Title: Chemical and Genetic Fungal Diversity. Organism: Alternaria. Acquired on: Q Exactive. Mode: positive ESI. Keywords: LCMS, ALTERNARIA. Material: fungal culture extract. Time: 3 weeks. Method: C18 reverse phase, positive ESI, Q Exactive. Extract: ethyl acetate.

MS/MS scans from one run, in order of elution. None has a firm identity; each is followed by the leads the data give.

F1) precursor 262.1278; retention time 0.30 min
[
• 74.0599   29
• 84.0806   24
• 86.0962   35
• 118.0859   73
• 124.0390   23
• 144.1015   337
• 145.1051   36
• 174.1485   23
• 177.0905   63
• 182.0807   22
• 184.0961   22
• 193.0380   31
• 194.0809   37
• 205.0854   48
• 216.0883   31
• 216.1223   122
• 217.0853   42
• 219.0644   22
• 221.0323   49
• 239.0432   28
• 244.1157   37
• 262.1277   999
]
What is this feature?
C11H20NO6+; most likely C11H19NO6 as [M+H]+. No structure assigned. Class: Carboxylic acids and derivatives. Confidence 0.77.
Annotated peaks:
  262.1277: C11H20NO6+ precursor
  216.1223: C10H18NO4+ loss of CH2O2
  194.0809: C10H12NO3+ loss of CH8O3
  184.0961: C9H14NO3+ loss of C2H6O3
  182.0807: C9H12NO3+ loss of C2H8O3
  174.1485: C9H20NO2+ loss of C2O4
  144.1015: C7H14NO2+ loss of C4H6O4
  124.0390: C6H6NO2+ loss of C5H14O4
  118.0859: C5H12NO2+ loss of C6H8O4
  86.0962: C5H12N+ loss of C6H8O6
  84.0806: C5H10N+ loss of C6H10O6
  74.0599: C3H8NO+ loss of C8H12O5

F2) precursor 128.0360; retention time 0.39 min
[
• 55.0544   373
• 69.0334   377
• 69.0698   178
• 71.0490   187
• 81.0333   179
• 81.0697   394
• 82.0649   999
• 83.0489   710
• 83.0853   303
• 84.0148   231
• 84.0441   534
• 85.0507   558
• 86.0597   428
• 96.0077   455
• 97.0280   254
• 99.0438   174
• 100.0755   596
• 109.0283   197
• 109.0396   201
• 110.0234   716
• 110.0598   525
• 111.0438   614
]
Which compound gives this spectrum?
Small ions: 69.0334 C4H5O+. No formula scored well. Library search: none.

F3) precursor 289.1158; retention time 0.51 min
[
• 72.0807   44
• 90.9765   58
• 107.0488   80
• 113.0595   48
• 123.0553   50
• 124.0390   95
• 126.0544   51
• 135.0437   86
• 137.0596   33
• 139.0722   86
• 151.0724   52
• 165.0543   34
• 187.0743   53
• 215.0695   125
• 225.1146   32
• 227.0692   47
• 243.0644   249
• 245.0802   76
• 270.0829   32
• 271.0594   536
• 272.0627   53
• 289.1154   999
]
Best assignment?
Small ions: 137.0596 C8H9O2+, 126.0544 C6H8NO2+, 124.0390 C6H6NO2+, 123.0553 C6H7N2O+, 113.0595 C6H9O2+, 107.0488 C7H7O+, 72.0807 C4H10N+. No formula scored well. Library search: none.

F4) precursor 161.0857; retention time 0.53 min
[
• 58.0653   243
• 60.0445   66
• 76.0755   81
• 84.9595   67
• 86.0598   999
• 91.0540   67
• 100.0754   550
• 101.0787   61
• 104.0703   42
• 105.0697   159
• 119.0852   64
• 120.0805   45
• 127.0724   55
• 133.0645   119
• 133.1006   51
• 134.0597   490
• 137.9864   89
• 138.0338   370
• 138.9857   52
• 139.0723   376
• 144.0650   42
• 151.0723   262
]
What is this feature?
Small ions: 100.0754 C5H10NO+, 86.0598 C4H8NO+, 58.0653 C3H8N+. No formula scored well. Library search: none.

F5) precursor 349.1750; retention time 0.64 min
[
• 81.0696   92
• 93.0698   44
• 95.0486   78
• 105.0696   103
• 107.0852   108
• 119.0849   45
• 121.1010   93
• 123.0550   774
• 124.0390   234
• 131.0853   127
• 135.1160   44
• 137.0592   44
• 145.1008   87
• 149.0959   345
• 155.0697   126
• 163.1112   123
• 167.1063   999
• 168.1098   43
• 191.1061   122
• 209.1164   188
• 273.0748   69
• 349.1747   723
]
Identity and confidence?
Formula candidates: C18H25N2O5+ (97% of fragment height). The first would be C18H24N2O5 as [M+H]+. If C18H25N2O5+: fragment formulas: 209.1164 C12H17O3+, 191.1061 C12H15O2+, 167.1063 C10H15O2+, 163.1112 C11H15O+, 155.0697 C8H11O3+, 149.0959 C10H13O+, 145.1008 C11H13+, 137.0592 C8H9O2+, 135.1160 C10H15+, 131.0853 C10H11+, 124.0390 C6H6NO2+, 123.0550 C6H7N2O+, 119.0849 C9H11+, 107.0852 C8H11+, 105.0696 C8H9+, 95.0486 C6H7O+, 93.0698 C7H9+, 81.0696 C6H9+. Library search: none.

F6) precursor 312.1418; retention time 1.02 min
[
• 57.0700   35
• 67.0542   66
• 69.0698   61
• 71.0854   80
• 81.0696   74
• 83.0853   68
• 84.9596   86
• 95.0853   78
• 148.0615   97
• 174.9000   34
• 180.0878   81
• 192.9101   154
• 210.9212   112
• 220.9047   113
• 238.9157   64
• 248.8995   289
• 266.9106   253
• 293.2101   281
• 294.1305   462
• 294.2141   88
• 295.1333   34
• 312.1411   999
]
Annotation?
Mass differences fit H2O to 294.1305. Small ions: 148.0615 C6H6N5+, 95.0853 C7H11+, 83.0853 C6H11+, 81.0696 C6H9+, 71.0854 C5H11+, 69.0698 C5H9+, 67.0542 C5H7+, 57.0700 C4H9+. No formula scored well. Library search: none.

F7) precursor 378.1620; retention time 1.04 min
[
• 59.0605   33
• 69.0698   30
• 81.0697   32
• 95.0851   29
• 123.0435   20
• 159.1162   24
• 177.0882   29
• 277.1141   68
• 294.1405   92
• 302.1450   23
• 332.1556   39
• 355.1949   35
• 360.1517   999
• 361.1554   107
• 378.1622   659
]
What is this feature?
Ion formula probably C16H25N3NaO6+. A better scan would help confirm this. Confidence 0.67.
Annotated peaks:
  378.1622: C16H25N3NaO6+ precursor
  360.1517: C16H23N3NaO5+ loss of H2O

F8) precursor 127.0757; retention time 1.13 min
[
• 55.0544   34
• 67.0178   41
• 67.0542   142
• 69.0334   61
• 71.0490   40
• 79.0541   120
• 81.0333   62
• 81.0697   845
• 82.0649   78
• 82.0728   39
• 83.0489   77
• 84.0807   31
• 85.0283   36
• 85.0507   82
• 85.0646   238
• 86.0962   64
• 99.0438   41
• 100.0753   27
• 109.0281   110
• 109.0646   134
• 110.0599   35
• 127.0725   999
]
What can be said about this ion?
Mass differences fit H2O to 109.0646, C2H2O to 85.0646, CH2O2 to 81.0697, C2H4O2 to 67.0542. Small ions: 109.0646 C7H9O+, 85.0646 C5H9O+, 83.0489 C5H7O+, 82.0649 C5H8N+, 81.0697 C6H9+, 81.0333 C5H5O+, 79.0541 C6H7+, 69.0334 C4H5O+, 67.0542 C5H7+. No formula scored well. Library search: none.
